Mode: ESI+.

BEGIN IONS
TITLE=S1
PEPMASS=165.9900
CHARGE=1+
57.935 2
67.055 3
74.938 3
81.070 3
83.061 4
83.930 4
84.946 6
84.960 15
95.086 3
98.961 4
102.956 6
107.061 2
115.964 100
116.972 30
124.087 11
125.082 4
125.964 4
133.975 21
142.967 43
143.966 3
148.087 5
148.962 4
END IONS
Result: Likely inorganic or metal-containing ion. It comes off at 473 s.

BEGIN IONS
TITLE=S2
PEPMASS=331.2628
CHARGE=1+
67.055 16 C5H7+
79.054 7 C6H7+
81.070 25 C6H9+
91.054 10 C7H7+
93.070 13 C7H9+
95.086 25 C7H11+
105.070 12 C8H9+
107.086 13 C8H11+
109.101 15 C8H13+
119.086 14 C9H11+
121.101 22 C9H13+
123.117 8 C9H15+
133.101 18 C10H13+
135.117 12 C10H15+
145.101 7 C11H13+
147.117 15 C11H15+
149.133 11 C11H17+
161.133 20 C12H17+
175.148 14 C13H19+
189.164 9 C14H21+
203.180 10 C15H23+
331.263 100 C22H35O2+ precursor
END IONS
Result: A weak lead: FA 22:4;O, C22H36O3, [M+H-H2O]+. It comes off at 476 s.

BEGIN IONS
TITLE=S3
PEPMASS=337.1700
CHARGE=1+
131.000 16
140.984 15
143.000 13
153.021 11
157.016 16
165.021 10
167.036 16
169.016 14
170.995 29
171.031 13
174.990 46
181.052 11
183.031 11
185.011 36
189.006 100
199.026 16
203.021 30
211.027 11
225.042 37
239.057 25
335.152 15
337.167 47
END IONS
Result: Probably not a sample metabolite as such: nickel adduct ion, NiC15H35O2S+. It comes off at 472 s.

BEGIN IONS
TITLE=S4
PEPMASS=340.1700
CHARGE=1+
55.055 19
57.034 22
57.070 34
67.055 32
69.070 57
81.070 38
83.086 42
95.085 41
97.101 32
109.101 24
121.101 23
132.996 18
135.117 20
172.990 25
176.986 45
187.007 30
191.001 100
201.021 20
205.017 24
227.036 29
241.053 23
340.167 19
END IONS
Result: Fragments with one fitting formula: 135.117 C10H15+, 121.101 C9H13+, 109.101 C8H13+, 97.101 C7H13+, 95.085 C7H11+, 83.086 C6H11+, 81.070 C6H9+, 69.070 C5H9+, 67.055 C5H7+, 57.070 C4H9+, 57.034 C3H5O+, 55.055 C4H7+. It comes off at 474 s.

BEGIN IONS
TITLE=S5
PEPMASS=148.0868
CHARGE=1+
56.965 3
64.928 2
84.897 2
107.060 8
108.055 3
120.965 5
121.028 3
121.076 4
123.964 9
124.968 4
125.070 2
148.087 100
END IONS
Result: Ion formula probably C8H10N3+. It comes off at 482 s.

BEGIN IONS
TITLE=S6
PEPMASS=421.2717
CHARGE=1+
50.931 3
98.984 31 H4O4P+
155.010 85 C3H8O5P+
169.027 6 C4H10O5P+
171.138 18 C10H19O2+
183.042 100 C5H12O5P+
END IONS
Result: Ion formula probably C21H42O6P+. It comes off at 478 s.

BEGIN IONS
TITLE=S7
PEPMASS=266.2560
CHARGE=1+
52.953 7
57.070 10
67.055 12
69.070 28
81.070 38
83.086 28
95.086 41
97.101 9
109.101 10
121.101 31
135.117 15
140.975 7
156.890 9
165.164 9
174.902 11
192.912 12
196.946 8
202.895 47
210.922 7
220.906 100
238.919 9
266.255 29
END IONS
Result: The ion is C18H33O+. What was isolated is the M+1 isotope of that ion. It comes off at 475 s.

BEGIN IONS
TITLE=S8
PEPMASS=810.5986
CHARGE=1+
57.070 5 C4H9+
75.099 4
86.096 43 C5H12N+
95.086 5 C7H11+
135.128 4
146.982 43
184.074 100 C5H15NO4P+
END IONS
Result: Ion C46H85NO8P+, likely [M+H]+ of C46H84NO8P; structure open. A better scan would help confirm this. It comes off at 473 s.

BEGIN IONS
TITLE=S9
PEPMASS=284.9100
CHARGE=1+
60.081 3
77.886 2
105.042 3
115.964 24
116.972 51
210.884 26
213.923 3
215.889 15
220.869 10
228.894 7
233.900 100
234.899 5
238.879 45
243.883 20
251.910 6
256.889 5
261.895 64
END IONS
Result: Likely inorganic or metal-containing ion. It comes off at 481 s.

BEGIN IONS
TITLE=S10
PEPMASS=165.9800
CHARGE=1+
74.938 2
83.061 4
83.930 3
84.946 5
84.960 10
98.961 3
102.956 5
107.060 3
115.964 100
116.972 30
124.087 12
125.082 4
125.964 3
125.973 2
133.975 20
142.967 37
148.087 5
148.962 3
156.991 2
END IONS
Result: Likely inorganic or metal-containing ion. It comes off at 479 s.

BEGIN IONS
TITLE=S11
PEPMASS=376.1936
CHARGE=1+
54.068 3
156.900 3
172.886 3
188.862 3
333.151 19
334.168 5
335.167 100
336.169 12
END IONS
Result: Tentative formulas, best first: C21H30NO3S+ (score 0.55, explains 53%). If right, neutral C21H29NO3S, [M+H]+. Under C21H30NO3S+: peaks explained: 335.167 C19H27O3S+, 333.151 C19H25O3S+. It comes off at 475 s.

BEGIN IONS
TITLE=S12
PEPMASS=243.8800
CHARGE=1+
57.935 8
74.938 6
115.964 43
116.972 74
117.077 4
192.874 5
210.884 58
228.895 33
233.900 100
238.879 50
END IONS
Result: Likely inorganic or metal-containing ion. It comes off at 482 s.

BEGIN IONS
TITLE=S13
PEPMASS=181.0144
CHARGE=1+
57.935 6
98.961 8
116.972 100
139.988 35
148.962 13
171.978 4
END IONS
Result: Likely inorganic or metal-containing ion. It comes off at 479 s.

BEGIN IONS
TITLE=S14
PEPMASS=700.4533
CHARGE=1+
80.016 6
86.096 41 C5H12N+
87.872 6
146.982 16 C2H5NaO4P+
184.073 100
329.200 8
373.412 7
406.132 7
517.387 33
END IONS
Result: The ion is C35H68NNaO9P+. Class: Glycerophospholipids. A better scan would help confirm this. It comes off at 473 s.

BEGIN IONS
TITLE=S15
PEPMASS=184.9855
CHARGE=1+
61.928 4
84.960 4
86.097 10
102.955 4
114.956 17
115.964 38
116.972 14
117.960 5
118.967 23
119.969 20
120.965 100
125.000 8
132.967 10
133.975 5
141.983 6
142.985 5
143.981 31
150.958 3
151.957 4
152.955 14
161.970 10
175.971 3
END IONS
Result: Likely inorganic or metal-containing ion. It comes off at 477 s.

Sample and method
Sample origin: Mus musculus
Instrument: Q Exactive
Preparation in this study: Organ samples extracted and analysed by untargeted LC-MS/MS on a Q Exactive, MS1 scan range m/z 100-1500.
Sample metadata: sex: female; material: lung
Study: ABX 3D Mouse Plates 22-28
Keywords: 3DMouse
